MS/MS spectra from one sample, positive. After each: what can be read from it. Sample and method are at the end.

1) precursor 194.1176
big peaks (>20%): 135.0441 [C8H7O2+] 194.1176 [precursor]. mid-size peaks (5-20%): 136.0474 150.0551 [C8H8NO2+] 166.0500 178.0499. small peaks (<5%): 93.0698 95.0490 107.0493 [C7H7O+] 109.9586 113.9638 122.0600 123.0441 131.9510 131.9742 132.0441 139.0627 140.0707 141.9702 142.9784 149.0595 149.9615 151.0265 170.9732 172.9525 172.9773 190.9626.
Annotation?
Ion C11H16NO2+, likely [M+H]+ of C11H15NO2; structure open. Observed at 1.1 min.

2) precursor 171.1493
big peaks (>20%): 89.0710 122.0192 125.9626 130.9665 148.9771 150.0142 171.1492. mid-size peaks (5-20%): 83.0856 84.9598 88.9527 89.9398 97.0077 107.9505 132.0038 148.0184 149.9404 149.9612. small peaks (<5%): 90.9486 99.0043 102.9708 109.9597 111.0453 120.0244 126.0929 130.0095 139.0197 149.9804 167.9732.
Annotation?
Tentative composition C9H19N2O+. This scan alone may not settle the call. Much of the strong signal is not assigned to this ion. Observed at 1.1 min.

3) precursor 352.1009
big peaks (>20%): 352.1005 [precursor]. mid-size peaks (5-20%): 190.0475 [C8H9NNaO3+]. small peaks (<5%): 85.0295 85.1166 163.1165 166.0513 178.0512 185.0422 [C6H10NaO5+] 186.8880 189.8138 191.0527.
What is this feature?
Tentative composition C14H19NNaO8+. Observed at 1.1 min.
Structure candidates for C14H19NO8 [M+Na]+, most likely first: Lithospermoside, N#CC=C1C=CC(O)C(O)C1OC1OC(CO)C(O)C(O)C1O, p=0.10; other, p=0.90

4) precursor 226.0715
big peaks (>20%): 180.0656 [C9H10NO3+] 226.0712 [precursor]. mid-size peaks (5-20%): 84.9597 90.9775 128.9522 150.0206 152.0726 154.0522 158.9986 162.0097 163.0390 [C9H7O3+] 163.9425 165.0421 [C8H7NO3+•] 167.0237 170.0833 181.0696 181.9530 182.0450 [C8H8NO4+] 184.9693 194.0448 [C9H8NO4+] 198.0790 203.9410 208.0634 210.0432. small peaks (<5%): 98.9761 116.9865 146.9624 150.0560.
Which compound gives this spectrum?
Ion C10H12NO5+, likely [M+H]+ of C10H11NO5; structure open. Observed at 1.2 min.

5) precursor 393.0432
big peaks (>20%): 149.0233 [C8H5O3+] 163.0392 [C9H7O3+] 231.0112 [C6H8NaO8+]. mid-size peaks (5-20%): 150.0269 185.0207 [C9H6NaO3+] 230.9902 232.0179. small peaks (<5%): 135.0450 145.0294 151.0293 168.0389 231.1228 259.0204.
Best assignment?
Tentatively 2-O-Caffeoylhydroxycitric acid, O=C(O)CC(O)(C(=O)O)C(OC(=O)C=Cc1ccc(O)c(O)c1)C(=O)O (C15H14O11, [M+Na]+). Observed at 1.2 min.
Structure candidates for C15H14O11 [M+Na]+, most likely first: 2-O-Caffeoylhydroxycitric acid, O=C(O)CC(O)(C(=O)O)C(OC(=O)C=Cc1ccc(O)c(O)c1)C(=O)O, p=0.58; other, p=0.42

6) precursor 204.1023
big peaks (>20%): 139.9823 146.0602 [C9H8NO+] 147.0440 [C9H7O2+] 150.0550 [C8H8NO2+] 163.9404 188.0706 [C11H10NO2+] 204.1020 [precursor]. mid-size peaks (5-20%): 85.0293 [C4H5O2+] 97.0286 [C5H5O2+] 110.0612 128.9523 132.0446 [C8H6NO+] 141.9798 144.1403 146.9632 148.0492 181.9512 194.0154. small peaks (<5%): 84.9603 98.9762 116.9673 116.9868 118.0659 [C8H8N+] 127.0396 135.9467 144.0820 158.9982 159.0934.
What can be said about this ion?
Tentative composition C12H14NO2+. Observed at 1.2 min.
Structure candidates, most likely first: N-cyclopropyl-3-(4-hydroxyphenyl)prop-2-enamide, O=C(C=Cc1ccc(O)cc1)NC1CC1 as [M+H]+, p=0.26; CC(CO)NC(=O)C=Cc1ccc(O)cc1 as [M+H-H2O]+, p=0.10; 3-(4-hydroxyphenyl)-N-[(2R)-2-hydroxypropyl]prop-2-enamide, CC(O)CNC(=O)C=Cc1ccc(O)cc1 as [M+H-H2O]+, p=0.08; other, p=0.56

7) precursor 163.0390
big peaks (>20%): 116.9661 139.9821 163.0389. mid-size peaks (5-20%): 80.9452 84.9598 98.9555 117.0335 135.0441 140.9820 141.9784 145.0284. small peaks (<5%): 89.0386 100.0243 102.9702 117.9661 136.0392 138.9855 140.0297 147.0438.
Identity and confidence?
Tentative composition C9H7O3+. Much of the strong signal is not assigned to this ion. Observed at 1.2 min.

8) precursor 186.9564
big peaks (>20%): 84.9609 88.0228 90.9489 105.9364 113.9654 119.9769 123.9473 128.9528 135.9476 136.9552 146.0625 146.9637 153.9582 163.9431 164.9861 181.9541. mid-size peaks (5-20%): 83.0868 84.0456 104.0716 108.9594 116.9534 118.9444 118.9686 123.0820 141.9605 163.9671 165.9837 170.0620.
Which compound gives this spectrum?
Likely inorganic or metal-containing ion. Observed at 1.2 min.

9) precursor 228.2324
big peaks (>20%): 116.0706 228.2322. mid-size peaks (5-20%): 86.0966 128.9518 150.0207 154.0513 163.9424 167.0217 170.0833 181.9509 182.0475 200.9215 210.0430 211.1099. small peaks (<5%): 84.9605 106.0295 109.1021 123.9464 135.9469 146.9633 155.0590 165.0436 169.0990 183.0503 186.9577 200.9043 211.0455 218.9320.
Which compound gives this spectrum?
Tentative composition C14H30NO+. This scan alone may not settle the call. Observed at 1.2 min.

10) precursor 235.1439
big peaks (>20%): 147.0441 [C9H7O2+ coumaroyl acylium] 235.1473. mid-size peaks (5-20%): 84.9605 89.1074 [C4H13N2+] 148.0476 177.0547 179.1096 183.9142 213.9226 218.1177 [C13H16NO2+]. small peaks (<5%): 90.0560 90.9773 91.0549 115.0875 119.0499 149.0610 169.9353 201.9243 219.1232 230.9588.
Best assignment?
Likely Coumaroyl putrescin, NCCCCNC(=O)C=Cc1ccc(O)cc1 (C13H18N2O2, [M+H]+). Likely class: Cinnamic acids and derivatives. Observed at 1.3 min.
Structure candidates for C13H18N2O2 [M+H]+, most likely first: Coumaroyl putrescin, NCCCCNC(=O)C=Cc1ccc(O)cc1, p=0.75; other, p=0.25

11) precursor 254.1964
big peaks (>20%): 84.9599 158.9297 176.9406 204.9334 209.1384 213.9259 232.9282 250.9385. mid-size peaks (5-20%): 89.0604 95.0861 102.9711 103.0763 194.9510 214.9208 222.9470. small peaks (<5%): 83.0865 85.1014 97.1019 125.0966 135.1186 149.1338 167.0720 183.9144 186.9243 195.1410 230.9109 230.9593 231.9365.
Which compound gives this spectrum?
Tentative composition C11H28NO5+. This scan alone may not settle the call. Much of the strong signal is not assigned to this ion. Observed at 1.3 min.

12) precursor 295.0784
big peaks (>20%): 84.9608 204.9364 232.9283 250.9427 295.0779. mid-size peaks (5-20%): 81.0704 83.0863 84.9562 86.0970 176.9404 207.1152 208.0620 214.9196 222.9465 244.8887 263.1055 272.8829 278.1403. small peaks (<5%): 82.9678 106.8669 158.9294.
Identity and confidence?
Tentative composition C12H16NaO7+. This ion alone may not settle the call. Much of the strong signal is not assigned to this ion. Observed at 1.3 min.

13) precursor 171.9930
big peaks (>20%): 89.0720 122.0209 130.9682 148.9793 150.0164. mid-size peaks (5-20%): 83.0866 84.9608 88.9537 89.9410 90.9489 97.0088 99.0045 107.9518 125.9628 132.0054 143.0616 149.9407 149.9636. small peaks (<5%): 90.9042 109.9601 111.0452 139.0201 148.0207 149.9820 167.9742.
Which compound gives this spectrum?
Probably not a sample metabolite as such: iron adduct ion, FeC4H8N2O2+. This scan alone may not settle the call. Observed at 1.3 min.

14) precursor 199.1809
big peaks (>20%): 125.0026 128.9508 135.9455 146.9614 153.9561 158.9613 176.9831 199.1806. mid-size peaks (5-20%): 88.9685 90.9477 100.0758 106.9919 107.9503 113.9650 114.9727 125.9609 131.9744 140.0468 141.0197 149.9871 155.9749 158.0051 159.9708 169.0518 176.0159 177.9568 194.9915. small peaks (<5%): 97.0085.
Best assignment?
Tentative composition C11H23N2O+. The call may need more than this one scan. Much of the strong signal is not assigned to this ion. Observed at 1.3 min.

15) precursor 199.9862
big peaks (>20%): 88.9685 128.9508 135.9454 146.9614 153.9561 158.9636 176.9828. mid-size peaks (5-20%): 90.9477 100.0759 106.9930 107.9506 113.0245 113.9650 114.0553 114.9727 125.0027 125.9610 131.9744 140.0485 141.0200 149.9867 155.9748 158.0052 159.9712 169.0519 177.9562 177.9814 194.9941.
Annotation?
Likely inorganic or metal-containing ion. Observed at 1.3 min.

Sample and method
Sample origin: Zea mays with Bacillus subtilis
MS platform: Q-Exactive
Preparation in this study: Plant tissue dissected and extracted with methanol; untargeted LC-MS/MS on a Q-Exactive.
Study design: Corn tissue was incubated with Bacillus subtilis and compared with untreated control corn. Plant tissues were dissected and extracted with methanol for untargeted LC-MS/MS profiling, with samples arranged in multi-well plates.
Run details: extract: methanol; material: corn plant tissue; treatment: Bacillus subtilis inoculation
Study: Corn-Bacillus Interaction V
Repository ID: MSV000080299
